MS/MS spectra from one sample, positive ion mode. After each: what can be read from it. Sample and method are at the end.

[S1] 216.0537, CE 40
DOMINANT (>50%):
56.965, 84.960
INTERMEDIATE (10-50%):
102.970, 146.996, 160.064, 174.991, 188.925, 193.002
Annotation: Probably not a sample metabolite as such: calcium adduct ion, CaC7H14NO4+. Confidence 0.60. tR 2.2 min.

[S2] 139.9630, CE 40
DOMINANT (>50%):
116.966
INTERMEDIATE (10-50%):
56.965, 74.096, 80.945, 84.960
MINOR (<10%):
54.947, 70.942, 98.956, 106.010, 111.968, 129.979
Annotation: Likely inorganic or metal-containing ion. Confidence 0.80. The spectrum may be mixed. tR 2.2 min.

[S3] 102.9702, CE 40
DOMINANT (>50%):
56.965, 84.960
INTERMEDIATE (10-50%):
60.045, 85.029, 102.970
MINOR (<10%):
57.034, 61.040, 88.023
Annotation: Likely inorganic or metal-containing ion. A better scan would help confirm this. Confidence 0.78. tR 2.3 min.

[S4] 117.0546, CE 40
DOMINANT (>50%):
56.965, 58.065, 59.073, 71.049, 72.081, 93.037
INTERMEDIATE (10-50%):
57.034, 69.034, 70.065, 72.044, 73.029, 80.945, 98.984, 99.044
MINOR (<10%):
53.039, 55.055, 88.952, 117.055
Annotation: Losses from the precursor: H2O to 99.044, CH2O2 to 71.049, C2H4O2 to 57.034. tR 2.3 min.

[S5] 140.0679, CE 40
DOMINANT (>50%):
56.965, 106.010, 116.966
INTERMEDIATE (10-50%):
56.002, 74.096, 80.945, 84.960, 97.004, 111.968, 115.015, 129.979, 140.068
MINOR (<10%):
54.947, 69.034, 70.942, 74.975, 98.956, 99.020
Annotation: Likely inorganic or metal-containing ion. A better scan would help confirm this. Confidence 0.78. The spectrum may be mixed. tR 2.3 min.

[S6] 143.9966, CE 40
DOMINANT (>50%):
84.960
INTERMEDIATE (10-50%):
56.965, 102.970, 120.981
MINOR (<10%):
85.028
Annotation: Probably not a sample metabolite as such: calcium adduct ion, CaC4H5N2Na+. Confidence 0.80. tR 2.3 min.

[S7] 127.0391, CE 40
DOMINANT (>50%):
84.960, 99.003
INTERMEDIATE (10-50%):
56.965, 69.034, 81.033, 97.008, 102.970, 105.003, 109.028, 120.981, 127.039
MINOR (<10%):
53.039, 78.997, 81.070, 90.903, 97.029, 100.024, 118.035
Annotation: Best ion formula, uncertain: C6H7O3+. The call may need more than this one scan. Much of the strong signal is not assigned to this ion. The spectrum may be mixed. tR 2.2 min.

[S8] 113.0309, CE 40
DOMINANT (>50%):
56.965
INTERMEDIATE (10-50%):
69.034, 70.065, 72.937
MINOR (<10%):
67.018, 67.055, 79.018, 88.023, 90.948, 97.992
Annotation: Unknown. tR 2.3 min.

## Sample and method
Species: Canis lupus familiaris
Mass spectrometer: Thermo Q Exactive Orbitrap
This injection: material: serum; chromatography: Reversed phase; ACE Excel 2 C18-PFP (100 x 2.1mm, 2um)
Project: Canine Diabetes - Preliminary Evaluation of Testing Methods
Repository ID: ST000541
